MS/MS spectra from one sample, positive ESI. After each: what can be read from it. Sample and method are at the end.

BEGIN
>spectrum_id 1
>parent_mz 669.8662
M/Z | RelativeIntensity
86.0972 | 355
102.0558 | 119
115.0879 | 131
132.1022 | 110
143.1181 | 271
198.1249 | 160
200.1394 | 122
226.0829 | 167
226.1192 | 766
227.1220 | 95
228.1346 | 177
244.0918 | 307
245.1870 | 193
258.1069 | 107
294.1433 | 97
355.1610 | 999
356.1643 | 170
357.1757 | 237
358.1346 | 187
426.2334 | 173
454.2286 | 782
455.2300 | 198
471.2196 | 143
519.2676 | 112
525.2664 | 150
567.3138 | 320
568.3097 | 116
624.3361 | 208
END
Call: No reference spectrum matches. Formula: undetermined. Small ions: 102.0558 C4H8NO2+, 86.0972 C5H12N+. Commonly read as 86.0972 (leucine or isoleucine immonium), though other structures fit. Observed at 270 s.

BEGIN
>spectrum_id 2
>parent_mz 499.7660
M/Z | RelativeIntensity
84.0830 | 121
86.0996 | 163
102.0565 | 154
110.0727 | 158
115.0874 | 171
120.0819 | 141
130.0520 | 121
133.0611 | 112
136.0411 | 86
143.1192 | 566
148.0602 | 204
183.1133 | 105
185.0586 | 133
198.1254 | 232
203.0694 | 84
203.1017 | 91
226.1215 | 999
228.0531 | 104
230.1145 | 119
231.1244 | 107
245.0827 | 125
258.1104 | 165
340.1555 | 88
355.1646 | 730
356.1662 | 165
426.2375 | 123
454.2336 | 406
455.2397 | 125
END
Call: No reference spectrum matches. Formula: undetermined. Small ions: 143.1192 C7H15N2O+, 120.0819 C8H10N+, 115.0874 C5H11N2O+. Observed at 230 s.

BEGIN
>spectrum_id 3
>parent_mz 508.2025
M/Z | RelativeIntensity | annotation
103.0565 | 21 | 
120.0814 | 999 | C8H10N+
121.0843 | 103 | 
131.0497 | 48 | C9H7O+
149.0595 | 81 | C9H9O2+
166.0870 | 874 | C9H12NO2+
167.0895 | 76 | 
420.1155 | 30 | 
END
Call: Tentative composition C21H34NO13+. Another ion of the same compound would help confirm this. Observed at 30 s.

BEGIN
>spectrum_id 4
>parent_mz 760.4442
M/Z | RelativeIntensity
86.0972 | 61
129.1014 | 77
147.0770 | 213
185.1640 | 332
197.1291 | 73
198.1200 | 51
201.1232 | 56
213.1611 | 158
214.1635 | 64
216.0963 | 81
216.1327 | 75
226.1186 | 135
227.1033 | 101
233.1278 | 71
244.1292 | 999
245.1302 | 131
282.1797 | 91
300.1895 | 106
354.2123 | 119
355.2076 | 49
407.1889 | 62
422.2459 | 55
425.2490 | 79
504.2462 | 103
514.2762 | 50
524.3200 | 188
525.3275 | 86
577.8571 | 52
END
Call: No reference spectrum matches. Formula: undetermined. Small ions: 147.0770 C5H11N2O3+, 86.0972 C5H12N+. Observed at 242 s.

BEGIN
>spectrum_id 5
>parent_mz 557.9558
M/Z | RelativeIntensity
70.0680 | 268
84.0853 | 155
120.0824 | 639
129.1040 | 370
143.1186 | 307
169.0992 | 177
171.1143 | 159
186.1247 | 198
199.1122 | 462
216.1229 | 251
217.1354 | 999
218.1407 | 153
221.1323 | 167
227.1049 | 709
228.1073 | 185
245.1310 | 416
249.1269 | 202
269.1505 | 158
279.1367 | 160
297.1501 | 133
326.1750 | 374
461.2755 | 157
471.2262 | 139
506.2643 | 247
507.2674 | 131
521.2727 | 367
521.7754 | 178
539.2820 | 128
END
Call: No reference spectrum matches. Formula: undetermined. Small ions: 143.1186 C7H15N2O+. Observed at 232 s.

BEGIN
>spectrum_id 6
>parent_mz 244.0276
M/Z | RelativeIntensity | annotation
116.0517 | 56 | 
122.0615 | 81 | C7H8NO+ (C2H2O4S lost)
133.0546 | 47 | 
136.0802 | 30 | 
144.0448 | 502 | C9H6NO+ (H4O4S lost)
145.0480 | 72 | 
146.0613 | 50 | C9H8NO+ (H2O4S lost)
162.0560 | 999 | C9H8NO2+ (H2O3S lost)
163.0591 | 130 | 
164.0703 | 388 | C9H10NO2+ (SO3 lost)
184.1123 | 58 | 
END
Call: Likely formula C9H9NO5S ([M+H]+, ion C9H10NO5S+). Class: Organic sulfuric acids and derivatives. A better scan would help confirm this. Observed at 35 s.

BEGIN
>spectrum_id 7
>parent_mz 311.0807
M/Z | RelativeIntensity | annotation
92.0508 | 78 | C6H6N+ (*c1ccc(N)cc1)
108.0451 | 385 | C6H6NO+
109.0485 | 22 | 
127.0501 | 45 | C5H7N2O2+ (C7H8N2O2S lost)
141.0531 | 38 | 
154.0614 | 134 | C6H8N3O2+ (*Nc1cc(OC)nc(OC)n1)
155.0689 | 88 | 
156.0115 | 417 | C6H6NO2S+ (*S(=O)(=O)c1ccc(N)cc1)
156.0770 | 999 | C6H10N3O2+ (*Nc1cc(OC)nc(OC)n1)
157.0143 | 26 | 
157.0479 | 35 | 
157.0793 | 62 | 
173.0588 | 97 | 
218.0232 | 92 | C6H8N3O4S+ (*S(=O)(=O)Nc1cc(OC)nc(OC)n1)
230.0793 | 52 | 
245.1026 | 148 | 
311.0800 | 222 | C12H15N4O4S+ (precursor)
END
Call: [M+H]+ of C12H14N4O4S, probably Sulfadimethoxine, COc1cc(NS(=O)(=O)c2ccc(N)cc2)nc(OC)n1. Observed at 258 s.
Ranked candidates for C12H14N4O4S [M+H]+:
  Sulfadimethoxine, COc1cc(NS(=O)(=O)c2ccc(N)cc2)nc(OC)n1 (0.79)
  sulphamoprine, COc1cc(OC)nc(NS(=O)(=O)c2ccc(N)cc2)n1 (0.09)
  Sulfadoxine, COc1ncnc(NS(=O)(=O)c2ccc(N)cc2)c1OC (0.05)
  not listed (0.07)

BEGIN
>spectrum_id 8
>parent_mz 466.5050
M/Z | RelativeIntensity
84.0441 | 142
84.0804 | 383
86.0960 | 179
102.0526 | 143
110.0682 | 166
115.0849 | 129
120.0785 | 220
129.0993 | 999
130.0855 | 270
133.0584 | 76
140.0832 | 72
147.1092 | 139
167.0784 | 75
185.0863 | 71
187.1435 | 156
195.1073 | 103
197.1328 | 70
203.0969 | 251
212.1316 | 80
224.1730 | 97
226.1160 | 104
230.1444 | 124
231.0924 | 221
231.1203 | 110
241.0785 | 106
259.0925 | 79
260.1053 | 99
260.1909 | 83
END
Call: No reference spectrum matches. Formula: undetermined. Small ions: 84.0804 C5H10N+, 84.0441 C4H6NO+. Commonly read as 84.0804 (lysine or pipecolate immonium), though other structures fit. Observed at 214 s.

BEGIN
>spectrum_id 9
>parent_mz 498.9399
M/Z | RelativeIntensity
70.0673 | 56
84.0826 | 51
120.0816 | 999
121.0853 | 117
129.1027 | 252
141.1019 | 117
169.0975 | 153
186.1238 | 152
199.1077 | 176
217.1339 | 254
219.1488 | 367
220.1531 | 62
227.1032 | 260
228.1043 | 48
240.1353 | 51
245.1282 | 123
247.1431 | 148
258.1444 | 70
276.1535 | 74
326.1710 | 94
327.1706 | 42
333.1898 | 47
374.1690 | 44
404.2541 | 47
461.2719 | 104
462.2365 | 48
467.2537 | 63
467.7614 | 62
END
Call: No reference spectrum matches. Formula: undetermined. Small ions: 129.1027 C6H13N2O+, 120.0816 C8H10N+. Commonly read as 120.0816 (phenylalanine immonium), though other structures fit. Observed at 254 s.

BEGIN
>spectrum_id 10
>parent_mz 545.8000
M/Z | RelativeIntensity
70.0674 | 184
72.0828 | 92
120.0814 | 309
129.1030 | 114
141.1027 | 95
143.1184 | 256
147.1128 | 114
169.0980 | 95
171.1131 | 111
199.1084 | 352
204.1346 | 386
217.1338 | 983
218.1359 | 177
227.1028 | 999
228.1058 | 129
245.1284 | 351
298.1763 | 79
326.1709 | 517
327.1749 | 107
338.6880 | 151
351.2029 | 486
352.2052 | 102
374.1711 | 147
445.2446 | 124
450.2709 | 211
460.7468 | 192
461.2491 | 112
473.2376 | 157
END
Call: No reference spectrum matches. Formula: undetermined. Small ions: 169.0980 C8H13N2O2+, 147.1128 C6H15N2O2+, 143.1184 C7H15N2O+, 141.1027 C7H13N2O+, 129.1030 C6H13N2O+, 120.0814 C8H10N+. Commonly read as 120.0814 (phenylalanine immonium), though other structures fit. Observed at 250 s.

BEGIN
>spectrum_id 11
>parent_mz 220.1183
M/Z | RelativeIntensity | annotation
67.0567 | 71 | 
69.0717 | 21 | 
70.0303 | 136 | 
72.0465 | 25 | 
79.0551 | 30 | 
81.0618 | 25 | 
83.0519 | 34 | 
85.0664 | 89 | 
90.0565 | 289 | 
95.0504 | 279 | C6H7O+ (C3H11NO4 lost)
96.0524 | 41 | 
96.0821 | 136 | C6H10N+ (C3H8O5 lost)
98.0248 | 416 | C4H4NO2+ (C5H14O3 lost)
103.0753 | 64 | C5H11O2+ (*C(O)C(C)(C)CO)
112.0795 | 42 | 
113.0611 | 179 | C6H9O2+ (C3H9NO3 lost)
116.0351 | 94 | C4H6NO3+ (*C(=O)NCCC(=O)O)
124.0765 | 999 | C7H10NO+ (C2H8O4 lost)
125.0810 | 55 | 
142.0866 | 284 | C7H12NO2+ (C2H6O3 lost)
156.1040 | 40 | 
160.0981 | 26 | 
166.0859 | 37 | 
184.0972 | 167 | C9H14NO3+ (2 H2O lost)
202.1075 | 154 | C9H16NO4+ (H2O lost)
220.1196 | 20 | C9H18NO5+ (precursor)
END
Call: [M+H]+ of C9H17NO5, probably pantothenic acid, CC(C)(CO)C(O)C(=O)NCCC(=O)O. A better scan would help confirm this. Observed at 33 s.
Ranked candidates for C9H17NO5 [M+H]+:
  pantothenic acid, CC(C)(CO)C(O)C(=O)NCCC(=O)O (0.76)
  3-[(3,5-dihydroxy-3-methylpentanoyl)amino]propanoic acid, CC(O)(CCO)CC(=O)NCCC(=O)O (0.03)
  not listed (0.21)

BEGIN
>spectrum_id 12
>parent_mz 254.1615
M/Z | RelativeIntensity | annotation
70.0670 | 29 | 
98.0613 | 90 | C5H8NO+ (C6H12N4O lost)
122.0968 | 29 | 
125.0716 | 234 | C6H9N2O+ (C5H11N3O lost)
154.0738 | 30 | 
167.1184 | 287 | C9H15N2O+ (C2H5N3O lost)
168.1210 | 25 | 
194.1290 | 38 | 
195.1132 | 999 | C10H15N2O2+ (CH5N3 lost)
196.1165 | 72 | 
254.1610 | 74 | C11H20N5O2+ (precursor)
END
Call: Tentatively Verpacamide A, NC(N)=NCCCC1NC(=O)C2CCCN2C1=O or a related isomer (C11H19N5O2, [M+H]+). Observed at 25 s.
Ranked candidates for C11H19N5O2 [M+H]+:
  Verpacamide A, NC(N)=NCCCC1NC(=O)C2CCCN2C1=O (0.68)
  not listed (0.32)

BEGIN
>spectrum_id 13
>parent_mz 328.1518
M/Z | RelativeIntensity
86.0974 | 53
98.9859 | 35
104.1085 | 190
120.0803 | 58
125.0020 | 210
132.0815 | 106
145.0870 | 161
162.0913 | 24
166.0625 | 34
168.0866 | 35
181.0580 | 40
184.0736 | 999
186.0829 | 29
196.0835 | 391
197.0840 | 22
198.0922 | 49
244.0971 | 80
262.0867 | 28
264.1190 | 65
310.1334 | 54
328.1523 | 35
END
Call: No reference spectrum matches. Formula: undetermined. Small ions: 145.0870 C7H13O3+, 132.0815 C9H10N+, 86.0974 C5H12N+. Observed at 35 s.

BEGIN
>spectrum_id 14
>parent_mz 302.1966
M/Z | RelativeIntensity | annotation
81.0727 | 60 | 
84.0819 | 59 | C5H10N+
102.0928 | 999 | C5H12NO+
103.0955 | 43 | 
123.1170 | 358 | C9H15+ (C6H13NO5 lost)
128.1062 | 97 | 
184.1712 | 32 | 
302.1953 | 268 | C15H28NO5+ (precursor)
END
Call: Tentatively CC1(C)CC(O)CC(C)(C)N1CCOC(=O)CCC(=O)O (C15H27NO5, [M+H]+). A better scan would help confirm this. Observed at 40 s.
Ranked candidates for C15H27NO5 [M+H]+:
  CC1(C)CC(O)CC(C)(C)N1CCOC(=O)CCC(=O)O (0.68)
  not listed (0.32)

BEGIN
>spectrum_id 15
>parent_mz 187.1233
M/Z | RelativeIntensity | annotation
117.0672 | 54 | 
128.0636 | 82 | 
130.0664 | 92 | C9H8N+ (C3H7N lost)
141.0707 | 70 | C11H9+ (CH6N2 lost)
142.0773 | 54 | 
143.0735 | 999 | C10H9N+•
144.0791 | 161 | 
154.0668 | 212 | 
155.0731 | 272 | C11H9N+•
158.0963 | 967 | C11H12N+ (CH3N lost)
159.0965 | 62 | 
168.0838 | 134 | 
169.0861 | 64 | 
170.0963 | 360 | C12H12N+ (NH3 lost)
END
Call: Tentatively Tetrahydroharman, CC1NCCc2c1[nH]c1ccccc21 (C12H14N2, [M+H]+). Observed at 177 s.
Ranked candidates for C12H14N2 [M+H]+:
  Tetrahydroharman, CC1NCCc2c1[nH]c1ccccc21 (0.63)
  1-methyl-2,3,4,5-tetrahydro-1H-pyrido[4,3-b]indole, CC1NCCc2[nH]c3ccccc3c21 (0.06)
  not listed (0.31)

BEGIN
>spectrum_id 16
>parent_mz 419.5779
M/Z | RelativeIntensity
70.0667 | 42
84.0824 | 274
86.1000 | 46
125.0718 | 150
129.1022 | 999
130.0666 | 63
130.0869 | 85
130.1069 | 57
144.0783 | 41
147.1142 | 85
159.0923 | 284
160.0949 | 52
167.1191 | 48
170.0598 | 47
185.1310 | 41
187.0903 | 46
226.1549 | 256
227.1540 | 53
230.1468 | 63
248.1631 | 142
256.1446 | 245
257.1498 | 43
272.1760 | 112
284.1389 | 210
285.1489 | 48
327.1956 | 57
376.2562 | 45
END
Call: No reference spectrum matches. Formula: undetermined. Small ions: 159.0923 C10H11N2+, 130.0869 C6H12NO2+, 125.0718 C6H9N2O+. Commonly read as 159.0923 (tryptophan immonium), though other structures fit. Observed at 195 s.

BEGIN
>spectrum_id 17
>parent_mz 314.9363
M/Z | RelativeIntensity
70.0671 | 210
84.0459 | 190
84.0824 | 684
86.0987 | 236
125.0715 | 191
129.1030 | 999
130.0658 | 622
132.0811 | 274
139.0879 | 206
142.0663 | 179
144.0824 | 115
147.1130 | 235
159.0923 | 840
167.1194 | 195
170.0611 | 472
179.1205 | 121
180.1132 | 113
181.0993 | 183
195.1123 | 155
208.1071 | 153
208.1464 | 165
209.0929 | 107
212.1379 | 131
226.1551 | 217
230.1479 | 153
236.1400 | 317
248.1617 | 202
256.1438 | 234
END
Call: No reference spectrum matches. Formula: undetermined. Observed at 193 s.

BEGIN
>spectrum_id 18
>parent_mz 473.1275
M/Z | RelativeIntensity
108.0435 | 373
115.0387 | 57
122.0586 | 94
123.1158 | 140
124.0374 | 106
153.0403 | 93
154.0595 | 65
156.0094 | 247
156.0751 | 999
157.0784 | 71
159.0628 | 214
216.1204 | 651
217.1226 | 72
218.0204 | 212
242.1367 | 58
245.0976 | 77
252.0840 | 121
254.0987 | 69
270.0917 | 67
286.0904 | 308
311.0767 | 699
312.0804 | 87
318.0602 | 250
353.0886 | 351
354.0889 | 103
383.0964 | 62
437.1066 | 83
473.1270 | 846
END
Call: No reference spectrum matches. Formula: undetermined. Neutral losses: C6H10O5 to 311.0767. Small ions: 115.0387 C5H7O3+. Observed at 214 s.

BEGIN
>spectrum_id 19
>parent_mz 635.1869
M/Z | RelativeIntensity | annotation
108.0448 | 33 | 
129.1034 | 58 | C6H13N2O+
136.0758 | 44 | C8H10NO+
156.0769 | 186 | C6H10N3O2+
198.0246 | 28 | 
218.0231 | 23 | 
270.0976 | 30 | 
283.1439 | 46 | 
286.0911 | 62 | C16H16NO2S+
297.0707 | 27 | 
311.0817 | 400 | C12H15N4O4S+
311.1326 | 28 | 
312.0834 | 45 | 
318.0626 | 135 | 
336.0758 | 26 | 
353.0913 | 280 | 
354.0868 | 28 | 
473.1335 | 999 | 
474.1363 | 215 | 
475.1387 | 70 | 
635.1873 | 25 | C24H35N4O14S+ (precursor)
END
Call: Likely COc1cc(NS(=O)(=O)c2ccc(NC3OC(CO)C(OC4OC(CO)C(O)C(O)C4O)C(O)C3O)cc2)nc(OC)n1 or a close isomer (C24H34N4O14S, [M+H]+). Observed at 203 s.
Ranked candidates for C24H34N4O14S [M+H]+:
  COc1cc(NS(=O)(=O)c2ccc(NC3OC(CO)C(OC4OC(CO)C(O)C(O)C4O)C(O)C3O)cc2)nc(OC)n1 (0.72)
  not listed (0.28)

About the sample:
Source given for the study: food metagenome
Acquired on: maXis
Method: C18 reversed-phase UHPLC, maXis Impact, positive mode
Material: yogurt
Extract: ethanol
Study: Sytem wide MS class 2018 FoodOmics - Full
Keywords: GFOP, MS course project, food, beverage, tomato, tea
